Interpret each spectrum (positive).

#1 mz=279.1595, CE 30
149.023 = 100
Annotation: [M+H]+ of C16H22O4; a weak lead is Dibutyl phthalate, CCCCOC(=O)c1ccccc1C(=O)OCCCC or something close to it. Likely class: Benzene and substituted derivatives. Retention 8.7 min.
Chance of each structure for C16H22O4 [M+H]+: Dibutyl phthalate, CCCCOC(=O)c1ccccc1C(=O)OCCCC, p=0.47; Diisobutyl phthalate, CC(C)COC(=O)c1ccccc1C(=O)OCC(C)C, p=0.07; Octyl hydrogen phthalate, CCCCCCCCOC(=O)c1ccccc1C(=O)O, p=0.05; MEHP, CCCCC(CC)COC(=O)c1ccccc1C(=O)O, p=0.04; other, p=0.37

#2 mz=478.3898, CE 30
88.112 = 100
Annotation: Best ion formula, uncertain: C29H52NO4+. Likely class: Steroids and steroid derivatives. Retention 8.6 min.

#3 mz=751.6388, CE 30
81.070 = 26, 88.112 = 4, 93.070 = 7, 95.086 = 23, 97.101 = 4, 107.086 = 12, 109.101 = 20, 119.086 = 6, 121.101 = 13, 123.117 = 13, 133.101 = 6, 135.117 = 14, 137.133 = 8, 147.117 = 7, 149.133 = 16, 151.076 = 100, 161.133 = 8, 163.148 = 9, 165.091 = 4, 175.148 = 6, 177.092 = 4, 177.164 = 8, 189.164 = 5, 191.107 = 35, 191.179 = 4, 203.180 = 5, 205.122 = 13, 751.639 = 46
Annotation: Best ion formula, uncertain: C53H83O2+. Likely class: Prenol lipids. Retention 8.7 min.
Chance of each structure for C53H82O2 [M+H]+: plastochromanol 8, CC(C)=CCCC(C)=CCCC(C)=CCCC(C)=CCCC(C)=CCCC(C)=CCCC(C)=CCCC(C)=CCCC1(C)CCc2cc(O)c(C)c(C)c2O1, p=0.08; plastoquinol-9, CC(C)=CCCC(C)=CCCC(C)=CCCC(C)=CCCC(C)=CCCC(C)=CCCC(C)=CCCC(C)=CCCC(C)=CCc1cc(O)c(C)c(C)c1O, p=0.08; other, p=0.84

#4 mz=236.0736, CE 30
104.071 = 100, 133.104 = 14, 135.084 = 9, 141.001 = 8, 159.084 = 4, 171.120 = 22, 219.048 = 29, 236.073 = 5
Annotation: Small ions: 104.071 C4H10NO2+. Formula: undetermined. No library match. The spectrum may be mixed. Retention 8.7 min.

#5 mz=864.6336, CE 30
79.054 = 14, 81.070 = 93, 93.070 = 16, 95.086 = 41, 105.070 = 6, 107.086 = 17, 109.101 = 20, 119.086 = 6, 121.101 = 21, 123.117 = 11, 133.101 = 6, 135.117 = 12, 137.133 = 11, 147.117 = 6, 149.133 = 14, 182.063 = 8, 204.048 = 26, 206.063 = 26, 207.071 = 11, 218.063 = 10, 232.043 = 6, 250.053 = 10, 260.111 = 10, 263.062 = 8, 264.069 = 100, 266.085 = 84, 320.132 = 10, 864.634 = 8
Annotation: Small ions: 149.133 C11H17+, 121.101 C9H13+, 109.101 C8H13+, 107.086 C8H11+, 95.086 C7H11+, 93.070 C7H9+, 81.070 C6H9+, 79.054 C6H7+. Formula: undetermined. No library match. Retention 8.5 min.

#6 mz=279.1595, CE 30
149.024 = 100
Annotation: [M+H]+ of C16H22O4; a weak lead is Dibutyl phthalate, CCCCOC(=O)c1ccccc1C(=O)OCCCC or something close to it. Likely class: Benzene and substituted derivatives. Retention 8.6 min.
Chance of each structure for C16H22O4 [M+H]+: Dibutyl phthalate, CCCCOC(=O)c1ccccc1C(=O)OCCCC, p=0.47; Diisobutyl phthalate, CC(C)COC(=O)c1ccccc1C(=O)OCC(C)C, p=0.06; Octyl hydrogen phthalate, CCCCCCCCOC(=O)c1ccccc1C(=O)O, p=0.05; other, p=0.42

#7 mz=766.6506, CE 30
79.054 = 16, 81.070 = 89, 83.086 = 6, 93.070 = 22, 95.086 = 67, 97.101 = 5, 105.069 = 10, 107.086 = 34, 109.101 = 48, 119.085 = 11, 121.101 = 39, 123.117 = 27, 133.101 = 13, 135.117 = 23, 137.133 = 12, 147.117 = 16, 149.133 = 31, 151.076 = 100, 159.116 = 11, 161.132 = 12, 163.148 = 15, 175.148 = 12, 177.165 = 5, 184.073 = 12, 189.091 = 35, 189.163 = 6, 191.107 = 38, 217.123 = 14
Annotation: [M+NH4]+ of C53H80O2; best candidate, uncertain: Plastoquinone, CC(C)=CCCC(C)=CCCC(C)=CCCC(C)=CCCC(C)=CCCC(C)=CCCC(C)=CCCC(C)=CCCC(C)=CCC1=CC(=O)C(C)=C(C)C1=O. Retention 8.6 min.
Chance of each structure for C53H80O2 [M+NH4]+: Plastoquinone, CC(C)=CCCC(C)=CCCC(C)=CCCC(C)=CCCC(C)=CCCC(C)=CCCC(C)=CCCC(C)=CCCC(C)=CCC1=CC(=O)C(C)=C(C)C1=O, p=0.67; other, p=0.33

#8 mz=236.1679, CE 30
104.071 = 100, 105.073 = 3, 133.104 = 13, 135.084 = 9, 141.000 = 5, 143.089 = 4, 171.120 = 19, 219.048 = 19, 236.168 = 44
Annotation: Small ions: 104.071 C4H10NO2+. Ranked ion formulas (unconfirmed): C11H26NO2S+ (score 0.63, explains 76%). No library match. Retention 8.6 min.

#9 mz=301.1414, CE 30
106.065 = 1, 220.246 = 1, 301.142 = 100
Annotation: Best ion formula, uncertain: C16H22NaO4+. This scan alone may not settle the call. Retention 8.6 min.

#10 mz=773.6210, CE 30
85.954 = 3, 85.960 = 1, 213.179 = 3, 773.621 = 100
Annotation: Best ion formula, uncertain: C53H82NaO2+. Another ion of the same compound would help confirm this. Retention 8.7 min.

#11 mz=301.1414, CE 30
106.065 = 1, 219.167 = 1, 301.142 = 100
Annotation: Best ion formula, uncertain: C16H22NaO4+. This scan alone may not settle the call. Retention 8.6 min.

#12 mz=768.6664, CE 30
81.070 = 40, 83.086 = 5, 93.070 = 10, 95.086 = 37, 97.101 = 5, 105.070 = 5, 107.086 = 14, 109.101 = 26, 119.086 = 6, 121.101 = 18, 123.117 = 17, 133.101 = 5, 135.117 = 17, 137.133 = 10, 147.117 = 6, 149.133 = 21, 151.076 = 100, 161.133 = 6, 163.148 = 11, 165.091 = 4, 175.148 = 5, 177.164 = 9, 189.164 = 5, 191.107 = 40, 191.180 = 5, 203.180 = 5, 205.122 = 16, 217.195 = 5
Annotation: Likely formula C53H82O2 ([M+NH4]+, ion C53H86NO2+). Retention 8.7 min.
Chance of each structure for C53H82O2 [M+NH4]+: plastochromanol 8, CC(C)=CCCC(C)=CCCC(C)=CCCC(C)=CCCC(C)=CCCC(C)=CCCC(C)=CCCC(C)=CCCC1(C)CCc2cc(O)c(C)c(C)c2O1, p=0.25; plastoquinol-9, CC(C)=CCCC(C)=CCCC(C)=CCCC(C)=CCCC(C)=CCCC(C)=CCCC(C)=CCCC(C)=CCCC(C)=CCc1cc(O)c(C)c(C)c1O, p=0.22; other, p=0.53

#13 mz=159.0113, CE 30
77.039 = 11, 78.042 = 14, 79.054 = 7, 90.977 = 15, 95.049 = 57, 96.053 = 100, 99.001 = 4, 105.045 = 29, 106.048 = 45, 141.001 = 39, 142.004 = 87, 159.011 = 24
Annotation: Neutral losses: H2O to 141.001. Ion formula C6H7O3S+; adduct and structure open. Some main peaks are unassigned, so the spectrum may be mixed. Retention 8.6 min.

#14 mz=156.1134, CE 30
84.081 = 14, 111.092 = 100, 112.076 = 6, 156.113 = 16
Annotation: Neutral losses: CH3NO to 111.092. Likely formula C7H13N3O ([M+H]+, ion C7H14N3O+). Retention 8.6 min.

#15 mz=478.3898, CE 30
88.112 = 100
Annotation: Best ion formula, uncertain: C29H52NO4+. Retention 8.7 min.

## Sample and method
Organism or sample type: Arabidopsis thaliana
MS platform: Thermo Q Exactive HF hybrid Orbitrap
This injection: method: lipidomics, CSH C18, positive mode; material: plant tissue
Study: Arabidopsis Nit1 knockout metabolomics
Repository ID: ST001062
